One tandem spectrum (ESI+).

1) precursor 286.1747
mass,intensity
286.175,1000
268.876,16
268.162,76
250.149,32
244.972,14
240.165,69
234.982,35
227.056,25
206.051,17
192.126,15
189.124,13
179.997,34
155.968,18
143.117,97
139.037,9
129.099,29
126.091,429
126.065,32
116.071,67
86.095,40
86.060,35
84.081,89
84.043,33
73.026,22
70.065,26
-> Ranked ion formulas (unconfirmed): C13H24N3O4+ (score 0.69, explains 65%). If right, neutral C13H23N3O4, [M+H]+. Assuming C13H24N3O4+: peaks explained: 268.162 C13H22N3O3+, 143.117 C7H15N2O+, 126.091 C7H12NO+, 126.065 C5H8N3O+, 116.071 C5H10NO2+, 86.095 C5H12N+, 86.060 C4H8NO+, 84.081 C5H10N+, 84.043 C4H6NO+, 70.065 C4H8N+. Neutral losses: H2O to 268.162. Retention 0.5 min.

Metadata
Source: Penicillium atrosanguineum
MS platform: 6545 Q-TOF LC/MS
This injection: genotype: wild type; strain: 34669; time: 11 days; medium: PDB MP; extract: methanol 1:1
Project: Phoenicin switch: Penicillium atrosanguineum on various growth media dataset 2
